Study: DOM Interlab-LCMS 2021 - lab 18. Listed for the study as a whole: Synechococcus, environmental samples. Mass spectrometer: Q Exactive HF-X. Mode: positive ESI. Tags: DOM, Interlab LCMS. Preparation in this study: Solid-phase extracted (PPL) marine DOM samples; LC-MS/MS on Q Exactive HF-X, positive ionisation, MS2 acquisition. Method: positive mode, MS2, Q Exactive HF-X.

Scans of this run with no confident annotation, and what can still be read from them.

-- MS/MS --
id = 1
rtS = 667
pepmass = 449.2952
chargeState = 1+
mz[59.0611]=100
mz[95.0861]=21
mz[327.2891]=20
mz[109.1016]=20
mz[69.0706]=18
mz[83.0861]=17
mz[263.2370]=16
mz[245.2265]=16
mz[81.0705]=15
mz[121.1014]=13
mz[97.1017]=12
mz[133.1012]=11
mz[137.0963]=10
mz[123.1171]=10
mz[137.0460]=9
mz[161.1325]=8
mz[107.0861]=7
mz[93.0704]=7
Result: Low-mass fragments fit 161.1325 C12H17+, 133.1012 C10H13+, 123.1171 C9H15+, 121.1014 C9H13+, 109.1016 C8H13+, 107.0861 C8H11+, 97.1017 C7H13+, 95.0861 C7H11+, 93.0704 C7H9+, 83.0861 C6H11+, 81.0705 C6H9+, 69.0706 C5H9+, 59.0611 C2H7N2+. No confident formula. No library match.

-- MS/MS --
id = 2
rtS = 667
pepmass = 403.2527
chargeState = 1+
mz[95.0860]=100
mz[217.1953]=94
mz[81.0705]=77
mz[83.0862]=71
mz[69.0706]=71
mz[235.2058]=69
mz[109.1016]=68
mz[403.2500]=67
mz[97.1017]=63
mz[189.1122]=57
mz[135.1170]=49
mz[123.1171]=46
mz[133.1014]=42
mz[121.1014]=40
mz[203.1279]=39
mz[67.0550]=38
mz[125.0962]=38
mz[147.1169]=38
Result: Low-mass fragments fit 147.1169 C11H15+, 135.1170 C10H15+, 133.1014 C10H13+, 123.1171 C9H15+, 121.1014 C9H13+, 109.1016 C8H13+, 97.1017 C7H13+, 95.0860 C7H11+, 83.0862 C6H11+, 81.0705 C6H9+, 69.0706 C5H9+, 67.0550 C5H7+. Ranked ion formulas (unconfirmed): C21H39O5S+ (score 0.32, explains 100%). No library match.

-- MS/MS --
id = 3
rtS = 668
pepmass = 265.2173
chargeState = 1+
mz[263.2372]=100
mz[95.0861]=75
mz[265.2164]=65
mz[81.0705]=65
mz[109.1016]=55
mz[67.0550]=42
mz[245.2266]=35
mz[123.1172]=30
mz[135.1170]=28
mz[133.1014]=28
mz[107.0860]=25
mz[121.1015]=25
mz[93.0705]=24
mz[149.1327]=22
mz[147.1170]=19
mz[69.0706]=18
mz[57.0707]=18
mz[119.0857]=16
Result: The ion is C17H29O2+. (p = 1.00).
Peak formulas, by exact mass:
265.2164 precursor
149.1327 C11H17+ loss of C6H12O2
147.1170 C11H15+ loss of C6H14O2
135.1170 C10H15+ loss of C7H14O2
133.1014 C10H13+ loss of C7H16O2
123.1172 C9H15+ loss of C8H14O2
121.1015 C9H13+ loss of C8H16O2
119.0857 C9H11+ loss of C8H18O2
109.1016 C8H13+ loss of C9H16O2
107.0860 C8H11+ loss of C9H18O2
95.0861 C7H11+ loss of C10H18O2
93.0705 C7H9+ loss of C10H20O2
81.0705 C6H9+ loss of C11H20O2
69.0706 C5H9+ loss of C12H20O2
67.0550 C5H7+ loss of C12H22O2
57.0707 C4H9+

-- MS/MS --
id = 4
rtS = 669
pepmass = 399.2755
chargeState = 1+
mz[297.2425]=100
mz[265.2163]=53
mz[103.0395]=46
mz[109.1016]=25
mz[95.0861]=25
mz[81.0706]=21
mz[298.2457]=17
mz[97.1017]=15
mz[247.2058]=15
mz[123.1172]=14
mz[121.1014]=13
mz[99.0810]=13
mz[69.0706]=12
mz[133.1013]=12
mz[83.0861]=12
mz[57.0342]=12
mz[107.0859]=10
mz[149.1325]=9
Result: Ion C22H39O6+, likely [M+H]+ of C22H38O6; structure open. (p = 0.82).
Peak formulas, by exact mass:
297.2425 C18H33O3+ loss of C4H6O3
265.2163 C17H29O2+ loss of C5H10O4
247.2058 C17H27O+ loss of C5H12O5
149.1325 C11H17+
133.1013 C10H13+
123.1172 C9H15+
121.1014 C9H13+
109.1016 C8H13+
107.0859 C8H11+
103.0395 C4H7O3+
99.0810 C6H11O+
97.1017 C7H13+
95.0861 C7H11+
83.0861 C6H11+
81.0706 C6H9+
69.0706 C5H9+
57.0342 C3H5O+

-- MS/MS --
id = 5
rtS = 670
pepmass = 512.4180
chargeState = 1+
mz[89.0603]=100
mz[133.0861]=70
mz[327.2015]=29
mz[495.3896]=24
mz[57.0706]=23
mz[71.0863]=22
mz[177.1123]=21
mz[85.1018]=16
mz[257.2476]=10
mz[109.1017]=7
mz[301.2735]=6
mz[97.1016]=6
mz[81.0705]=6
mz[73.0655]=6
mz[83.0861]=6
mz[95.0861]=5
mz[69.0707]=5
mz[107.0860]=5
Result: [M+NH4]+ of C26H54O8; a weak lead is Dodecylheptaglycol, CCCCCCCCCCCCOCCOCCOCCOCCOCCOCCOCCO or something close to it. Likely class: Organooxygen compounds. (p = 0.67).
Ranked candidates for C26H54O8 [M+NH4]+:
Dodecylheptaglycol, CCCCCCCCCCCCOCCOCCOCCOCCOCCOCCOCCO: 0.67
not listed: 0.33
Peak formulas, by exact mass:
495.3896 C26H55O8+ loss of NH3
327.2015 C14H31O8+ loss of C12H27N
257.2476 C16H33O2+
177.1123 C8H17O4+
133.0861 C6H13O3+
109.1017 C8H13+
107.0860 C8H11+
97.1016 C7H13+
95.0861 C7H11+
89.0603 C4H9O2+
85.1018 C6H13+
83.0861 C6H11+
81.0705 C6H9+
73.0655 C4H9O+
71.0863 C5H11+
69.0707 C5H9+
57.0706 C4H9+

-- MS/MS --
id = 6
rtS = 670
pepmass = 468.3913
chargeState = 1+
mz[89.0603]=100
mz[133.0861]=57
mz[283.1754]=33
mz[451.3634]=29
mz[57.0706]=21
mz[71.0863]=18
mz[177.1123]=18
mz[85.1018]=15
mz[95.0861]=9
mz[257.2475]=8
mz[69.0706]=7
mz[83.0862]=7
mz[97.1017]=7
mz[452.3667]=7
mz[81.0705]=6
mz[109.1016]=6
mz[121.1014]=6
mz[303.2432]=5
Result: Ion C24H54NO7+, likely [M+NH4]+ of C24H50O7; structure open. Likely class: Organooxygen compounds. (p = 0.76).
Ranked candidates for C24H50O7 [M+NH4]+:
Hexaethylene glycol monododecyl ether, CCCCCCCCCCCCOCCOCCOCCOCCOCCOCCO: 0.38
CCCCCCCCCCC(C)OCCOCCOCCOCCOCCOCCO (in silico): 0.05
not listed: 0.57
Peak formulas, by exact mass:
451.3634 C24H51O7+ loss of NH3
283.1754 C12H27O7+ loss of C12H27N
257.2475 C16H33O2+
121.1014 C9H13+
109.1016 C8H13+
97.1017 C7H13+
95.0861 C7H11+
85.1018 C6H13+
83.0862 C6H11+
81.0705 C6H9+
71.0863 C5H11+
69.0706 C5H9+
57.0706 C4H9+

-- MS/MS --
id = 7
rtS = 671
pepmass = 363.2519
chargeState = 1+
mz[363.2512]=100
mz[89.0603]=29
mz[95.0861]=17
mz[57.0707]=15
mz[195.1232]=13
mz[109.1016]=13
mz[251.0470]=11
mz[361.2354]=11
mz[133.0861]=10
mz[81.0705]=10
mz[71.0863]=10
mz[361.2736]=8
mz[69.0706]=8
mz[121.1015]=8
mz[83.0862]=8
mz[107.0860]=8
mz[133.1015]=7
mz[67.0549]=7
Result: Tentative composition C20H36NaO4+. (p = 0.71).
Peak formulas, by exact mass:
363.2512 precursor
133.1015 C10H13+
121.1015 C9H13+
109.1016 C8H13+
107.0860 C8H11+
95.0861 C7H11+
83.0862 C6H11+
81.0705 C6H9+
71.0863 C5H11+
69.0706 C5H9+
67.0549 C5H7+
57.0707 C4H9+

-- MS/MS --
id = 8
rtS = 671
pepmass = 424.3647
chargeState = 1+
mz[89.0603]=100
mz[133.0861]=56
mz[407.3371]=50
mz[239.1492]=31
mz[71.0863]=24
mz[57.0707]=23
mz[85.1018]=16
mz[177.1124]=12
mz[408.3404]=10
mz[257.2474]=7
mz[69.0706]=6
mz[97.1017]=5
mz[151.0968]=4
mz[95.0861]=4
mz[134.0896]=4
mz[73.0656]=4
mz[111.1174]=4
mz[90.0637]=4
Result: Likely Laureth-5, CCCCCCCCCCCCOCCOCCOCCOCCOCCO or a close isomer (C22H46O6, [M+NH4]+). (p = 0.79).
Ranked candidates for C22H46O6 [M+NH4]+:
Laureth-5, CCCCCCCCCCCCOCCOCCOCCOCCOCCO: 0.79
not listed: 0.21
Peak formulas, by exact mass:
407.3371 C22H47O6+ loss of NH3
239.1492 C10H23O6+ loss of C12H27N
151.0968 C6H15O4+
97.1017 C7H13+
95.0861 C7H11+
85.1018 C6H13+
71.0863 C5H11+
69.0706 C5H9+
57.0707 C4H9+

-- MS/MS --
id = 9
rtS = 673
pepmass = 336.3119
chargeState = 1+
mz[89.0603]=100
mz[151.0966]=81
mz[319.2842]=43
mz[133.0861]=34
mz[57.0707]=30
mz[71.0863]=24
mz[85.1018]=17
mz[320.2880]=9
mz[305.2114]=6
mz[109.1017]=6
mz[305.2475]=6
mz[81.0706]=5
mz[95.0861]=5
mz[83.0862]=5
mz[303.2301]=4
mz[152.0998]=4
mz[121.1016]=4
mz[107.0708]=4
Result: [M+NH4]+ of C18H38O4; a weak lead is Triethylene Glycol Monododecyl Ether, CCCCCCCCCCCCOCCOCCOCCO or something close to it. Likely class: Organooxygen compounds. (p = 0.69).
Ranked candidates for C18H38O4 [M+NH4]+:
Triethylene Glycol Monododecyl Ether, CCCCCCCCCCCCOCCOCCOCCO: 0.69
2-[2-[2-(10-methylundecoxy)ethoxy]ethoxy]ethanol, CC(C)CCCCCCCCCOCCOCCOCCO: 0.06
2-[2-[2-(3-methylundecoxy)ethoxy]ethoxy]ethanol, CCCCCCCCC(C)CCOCCOCCOCCO: 0.05
2-[2-[2-(9-methylundecoxy)ethoxy]ethoxy]ethanol, CCC(C)CCCCCCCCOCCOCCOCCO: 0.04
2-[2-[2-(5-methylundecoxy)ethoxy]ethoxy]ethanol, CCCCCCC(C)CCCCOCCOCCOCCO: 0.03
not listed: 0.13
Peak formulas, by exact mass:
319.2842 C18H39O4+ loss of NH3
151.0966 C6H15O4+ loss of C12H27N
121.1016 C9H13+
109.1017 C8H13+
107.0708 C4H11O3+
95.0861 C7H11+
85.1018 C6H13+
83.0862 C6H11+
81.0706 C6H9+
71.0863 C5H11+
57.0707 C4H9+

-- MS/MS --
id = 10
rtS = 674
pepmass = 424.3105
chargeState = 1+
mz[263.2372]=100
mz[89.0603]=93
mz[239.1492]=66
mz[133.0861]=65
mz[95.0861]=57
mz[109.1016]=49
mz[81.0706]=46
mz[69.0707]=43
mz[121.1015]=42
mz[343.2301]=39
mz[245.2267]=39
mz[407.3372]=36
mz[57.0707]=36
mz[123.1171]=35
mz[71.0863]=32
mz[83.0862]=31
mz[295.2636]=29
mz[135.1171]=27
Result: Low-mass fragments fit 135.1171 C10H15+, 123.1171 C9H15+, 121.1015 C9H13+, 109.1016 C8H13+, 95.0861 C7H11+, 89.0603 C4H9O2+, 83.0862 C6H11+, 81.0706 C6H9+, 71.0863 C5H11+, 69.0707 C5H9+, 57.0707 C4H9+. No confident formula. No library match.

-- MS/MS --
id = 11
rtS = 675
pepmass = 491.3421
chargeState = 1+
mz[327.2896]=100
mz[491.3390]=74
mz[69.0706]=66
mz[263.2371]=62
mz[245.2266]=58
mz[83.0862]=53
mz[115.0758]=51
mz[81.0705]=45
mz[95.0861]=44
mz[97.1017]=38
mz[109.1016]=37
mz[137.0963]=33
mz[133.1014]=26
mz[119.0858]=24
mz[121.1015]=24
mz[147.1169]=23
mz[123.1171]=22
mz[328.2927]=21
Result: Tentative composition C26H51O6S+. (p = 0.51).
Peak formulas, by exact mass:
491.3390 precursor
327.2896 C20H39O3+ loss of C6H12O3S
263.2371 C18H31O+
245.2266 C18H29+
147.1169 C11H15+
137.0963 C9H13O+
133.1014 C10H13+
123.1171 C9H15+
121.1015 C9H13+
119.0858 C9H11+
115.0758 C6H11O2+
109.1016 C8H13+
97.1017 C7H13+
95.0861 C7H11+
83.0862 C6H11+
81.0705 C6H9+
69.0706 C5H9+

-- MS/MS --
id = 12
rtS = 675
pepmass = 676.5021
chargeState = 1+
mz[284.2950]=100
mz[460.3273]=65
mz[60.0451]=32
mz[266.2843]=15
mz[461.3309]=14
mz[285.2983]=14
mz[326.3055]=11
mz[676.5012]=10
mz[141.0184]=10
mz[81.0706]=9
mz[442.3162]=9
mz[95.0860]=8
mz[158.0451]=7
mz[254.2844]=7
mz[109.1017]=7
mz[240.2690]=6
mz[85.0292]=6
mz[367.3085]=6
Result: Ion C36H70NO10+, likely [M+H]+ of C36H69NO10; structure open. (p = 0.74).
Peak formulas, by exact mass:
676.5012 precursor
460.3273 C24H46NO7+
442.3162 C24H44NO6+
326.3055 C20H40NO2+
284.2950 C18H38NO+
266.2843 C18H36N+
254.2844 C17H36N+
240.2690 C16H34N+
158.0451 C6H8NO4+
141.0184 C6H5O4+
109.1017 C8H13+
95.0860 C7H11+
85.0292 C4H5O2+
81.0706 C6H9+
60.0451 C2H6NO+

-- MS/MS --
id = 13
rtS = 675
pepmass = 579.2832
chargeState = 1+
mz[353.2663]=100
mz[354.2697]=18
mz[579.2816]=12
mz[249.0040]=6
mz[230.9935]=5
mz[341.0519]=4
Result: Likely the lipid SQMG 16:0 (C25H48O11S, [M+Na]+). (p = 0.74).
Peak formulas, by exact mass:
579.2816 precursor
353.2663 C19H38NaO4+
341.0519 C9H18NaO10S+

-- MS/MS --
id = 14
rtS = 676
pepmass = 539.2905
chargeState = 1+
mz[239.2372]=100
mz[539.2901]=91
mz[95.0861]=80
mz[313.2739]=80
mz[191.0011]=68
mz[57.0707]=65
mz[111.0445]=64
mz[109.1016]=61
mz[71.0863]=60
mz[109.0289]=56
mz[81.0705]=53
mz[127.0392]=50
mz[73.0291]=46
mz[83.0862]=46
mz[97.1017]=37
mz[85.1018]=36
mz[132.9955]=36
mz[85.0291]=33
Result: Tentative composition C25H47O10S+. (p = 0.51).
Peak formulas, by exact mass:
539.2901 precursor
313.2739 C19H37O3+
239.2372 C16H31O+
191.0011 C6H7O5S+
132.9955 C4H5O3S+
127.0392 C6H7O3+
111.0445 C6H7O2+
109.1016 C8H13+
109.0289 C6H5O2+
97.1017 C7H13+
95.0861 C7H11+
85.1018 C6H13+
85.0291 C4H5O2+
83.0862 C6H11+
81.0705 C6H9+
73.0291 C3H5O2+
71.0863 C5H11+
57.0707 C4H9+

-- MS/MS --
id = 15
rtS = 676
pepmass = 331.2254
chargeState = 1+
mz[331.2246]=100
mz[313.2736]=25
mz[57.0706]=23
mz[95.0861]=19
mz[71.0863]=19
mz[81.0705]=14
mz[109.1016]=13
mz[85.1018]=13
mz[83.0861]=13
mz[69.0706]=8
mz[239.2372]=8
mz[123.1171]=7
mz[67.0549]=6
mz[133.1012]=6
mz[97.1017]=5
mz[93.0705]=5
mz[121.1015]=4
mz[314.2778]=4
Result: Tentative composition C19H32NaO3+. (p = 0.64).
Peak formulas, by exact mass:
331.2246 precursor
239.2372 C16H31O+ loss of C3HNaO2
133.1012 C10H13+ loss of C9H19NaO3
123.1171 C9H15+
121.1015 C9H13+
109.1016 C8H13+
97.1017 C7H13+
95.0861 C7H11+
93.0705 C7H9+
85.1018 C6H13+
83.0861 C6H11+
81.0705 C6H9+
71.0863 C5H11+
69.0706 C5H9+
67.0549 C5H7+
57.0706 C4H9+
